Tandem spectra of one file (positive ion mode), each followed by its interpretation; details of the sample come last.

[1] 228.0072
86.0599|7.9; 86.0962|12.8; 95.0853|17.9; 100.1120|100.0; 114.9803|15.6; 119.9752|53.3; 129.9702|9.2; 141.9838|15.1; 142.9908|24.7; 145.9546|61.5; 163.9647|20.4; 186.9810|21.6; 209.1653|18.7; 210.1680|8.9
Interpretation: Formula: undetermined. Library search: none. Observed at 7.4 min. CE 30.

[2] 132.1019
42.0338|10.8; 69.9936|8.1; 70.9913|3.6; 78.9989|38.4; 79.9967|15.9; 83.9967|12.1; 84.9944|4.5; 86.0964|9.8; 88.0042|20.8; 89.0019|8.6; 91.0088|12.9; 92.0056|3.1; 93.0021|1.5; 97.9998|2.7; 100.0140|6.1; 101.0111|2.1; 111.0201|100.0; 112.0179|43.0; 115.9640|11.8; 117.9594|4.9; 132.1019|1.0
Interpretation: Ion formula C6H14NO2+; adduct and structure open. Much of the strong signal is not assigned to this ion. The spectrum may be mixed. Observed at 7.4 min. CE 30.

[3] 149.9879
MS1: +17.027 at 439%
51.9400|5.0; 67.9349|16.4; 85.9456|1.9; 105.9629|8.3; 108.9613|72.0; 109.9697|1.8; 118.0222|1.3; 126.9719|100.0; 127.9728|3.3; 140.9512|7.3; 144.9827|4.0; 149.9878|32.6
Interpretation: Reads as inorganic or metal-containing ion. Observed at 7.4 min. CE 30.

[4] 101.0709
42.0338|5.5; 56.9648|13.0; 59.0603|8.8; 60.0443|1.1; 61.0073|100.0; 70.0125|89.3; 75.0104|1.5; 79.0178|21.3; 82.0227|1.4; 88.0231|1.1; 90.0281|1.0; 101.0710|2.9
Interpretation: Tentative composition C4H9N2O+. This scan alone may not settle the call. Much of the strong signal is not assigned to this ion. The spectrum may be mixed. Observed at 7.4 min. CE 30.

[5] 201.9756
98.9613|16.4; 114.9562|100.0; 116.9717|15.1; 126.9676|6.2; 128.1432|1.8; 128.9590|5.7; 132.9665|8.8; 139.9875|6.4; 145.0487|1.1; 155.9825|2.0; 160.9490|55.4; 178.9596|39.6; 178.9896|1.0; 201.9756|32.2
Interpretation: Reads as inorganic or metal-containing ion. Observed at 7.4 min. CE 30.

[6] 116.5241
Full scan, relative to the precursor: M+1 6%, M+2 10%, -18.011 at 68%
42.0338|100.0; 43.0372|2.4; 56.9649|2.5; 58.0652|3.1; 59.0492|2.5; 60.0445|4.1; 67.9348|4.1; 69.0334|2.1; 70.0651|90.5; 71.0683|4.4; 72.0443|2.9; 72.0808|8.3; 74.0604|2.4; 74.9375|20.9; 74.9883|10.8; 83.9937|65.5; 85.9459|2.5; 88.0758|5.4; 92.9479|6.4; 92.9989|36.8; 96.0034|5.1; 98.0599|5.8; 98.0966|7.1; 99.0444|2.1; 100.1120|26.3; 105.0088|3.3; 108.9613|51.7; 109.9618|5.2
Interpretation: Formula: undetermined. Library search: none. Observed at 7.4 min. CE 30.

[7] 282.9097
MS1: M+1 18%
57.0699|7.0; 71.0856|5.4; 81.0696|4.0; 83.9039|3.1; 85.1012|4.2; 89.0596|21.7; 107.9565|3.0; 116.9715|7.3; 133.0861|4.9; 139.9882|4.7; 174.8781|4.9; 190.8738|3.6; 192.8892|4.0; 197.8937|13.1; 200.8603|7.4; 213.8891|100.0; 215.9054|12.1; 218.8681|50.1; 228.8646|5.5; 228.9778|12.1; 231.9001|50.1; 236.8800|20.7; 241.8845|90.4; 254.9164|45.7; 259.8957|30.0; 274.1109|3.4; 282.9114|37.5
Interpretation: Reads as inorganic or metal-containing ion. Observed at 7.4 min. CE 30.

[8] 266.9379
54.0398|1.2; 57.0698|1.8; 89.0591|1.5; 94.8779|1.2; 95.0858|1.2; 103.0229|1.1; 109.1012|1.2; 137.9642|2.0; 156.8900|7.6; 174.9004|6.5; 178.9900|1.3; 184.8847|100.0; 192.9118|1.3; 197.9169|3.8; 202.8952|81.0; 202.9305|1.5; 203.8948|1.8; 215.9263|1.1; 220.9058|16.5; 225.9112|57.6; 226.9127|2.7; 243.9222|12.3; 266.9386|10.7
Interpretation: Reads as inorganic or metal-containing ion. Observed at 7.4 min. CE 30.

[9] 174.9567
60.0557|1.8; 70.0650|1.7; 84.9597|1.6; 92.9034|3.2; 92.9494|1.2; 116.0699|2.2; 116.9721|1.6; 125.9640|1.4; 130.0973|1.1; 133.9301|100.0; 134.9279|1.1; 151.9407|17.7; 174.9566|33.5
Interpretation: Reads as inorganic or metal-containing ion. Observed at 7.4 min. CE 30.

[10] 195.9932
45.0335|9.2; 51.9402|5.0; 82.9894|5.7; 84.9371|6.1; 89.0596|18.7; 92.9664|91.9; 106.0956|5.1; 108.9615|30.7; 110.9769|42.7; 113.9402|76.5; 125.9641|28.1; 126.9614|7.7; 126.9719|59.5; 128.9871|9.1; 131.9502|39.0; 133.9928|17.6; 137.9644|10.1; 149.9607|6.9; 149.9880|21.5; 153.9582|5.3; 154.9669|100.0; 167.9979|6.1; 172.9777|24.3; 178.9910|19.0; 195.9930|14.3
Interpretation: Reads as inorganic or metal-containing ion. Observed at 7.4 min. CE 30.

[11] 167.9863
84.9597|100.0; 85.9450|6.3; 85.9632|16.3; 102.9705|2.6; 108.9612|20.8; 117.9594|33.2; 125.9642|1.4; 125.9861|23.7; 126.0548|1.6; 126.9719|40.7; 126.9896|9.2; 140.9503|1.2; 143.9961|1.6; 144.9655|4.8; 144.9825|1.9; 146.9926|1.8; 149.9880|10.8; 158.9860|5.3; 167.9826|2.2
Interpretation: Reads as inorganic or metal-containing ion. Observed at 7.4 min. CE 30.

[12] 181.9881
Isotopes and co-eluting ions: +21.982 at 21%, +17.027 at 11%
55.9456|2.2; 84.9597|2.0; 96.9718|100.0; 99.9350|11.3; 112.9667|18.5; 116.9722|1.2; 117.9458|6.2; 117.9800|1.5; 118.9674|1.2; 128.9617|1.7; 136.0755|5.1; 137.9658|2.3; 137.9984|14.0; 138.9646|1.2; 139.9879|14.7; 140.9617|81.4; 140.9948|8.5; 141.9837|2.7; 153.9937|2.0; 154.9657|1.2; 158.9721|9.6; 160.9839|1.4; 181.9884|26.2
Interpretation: Reads as inorganic or metal-containing ion. Observed at 7.4 min. CE 30.

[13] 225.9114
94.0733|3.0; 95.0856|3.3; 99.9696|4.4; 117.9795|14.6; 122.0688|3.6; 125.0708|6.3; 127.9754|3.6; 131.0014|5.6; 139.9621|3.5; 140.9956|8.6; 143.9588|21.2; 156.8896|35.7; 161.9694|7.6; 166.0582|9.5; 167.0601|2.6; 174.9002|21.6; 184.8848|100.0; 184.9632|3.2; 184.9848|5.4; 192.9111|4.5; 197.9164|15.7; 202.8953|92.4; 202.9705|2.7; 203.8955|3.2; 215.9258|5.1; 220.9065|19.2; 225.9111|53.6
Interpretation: Reads as inorganic or metal-containing ion. The spectrum may be mixed. Observed at 7.4 min. CE 30.

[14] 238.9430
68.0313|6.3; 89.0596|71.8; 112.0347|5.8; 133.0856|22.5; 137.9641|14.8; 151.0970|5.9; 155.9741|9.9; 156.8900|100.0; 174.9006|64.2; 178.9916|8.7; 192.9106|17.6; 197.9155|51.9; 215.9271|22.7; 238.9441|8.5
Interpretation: Reads as inorganic or metal-containing ion. Observed at 7.4 min. CE 30.

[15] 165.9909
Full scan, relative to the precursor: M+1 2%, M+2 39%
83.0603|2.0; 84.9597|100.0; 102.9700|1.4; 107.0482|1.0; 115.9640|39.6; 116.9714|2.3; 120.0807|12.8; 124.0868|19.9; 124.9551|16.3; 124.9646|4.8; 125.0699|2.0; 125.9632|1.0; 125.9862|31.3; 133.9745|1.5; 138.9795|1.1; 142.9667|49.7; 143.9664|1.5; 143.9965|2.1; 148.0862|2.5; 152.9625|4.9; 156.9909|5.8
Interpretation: Reads as inorganic or metal-containing ion. Observed at 7.4 min. CE 30.

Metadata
Species: Lacticaseibacillus casei
Mass spectrometer: Thermo Orbitrap Exploris 120
Genotype: evolved strain
Medium: MRS
Treatment: hydrogen peroxide oxidative stress
Material: bacterial cells
Method: positive ion mode, reversed phase
Time: 2 hours
Dose: 1.5 mM
Title: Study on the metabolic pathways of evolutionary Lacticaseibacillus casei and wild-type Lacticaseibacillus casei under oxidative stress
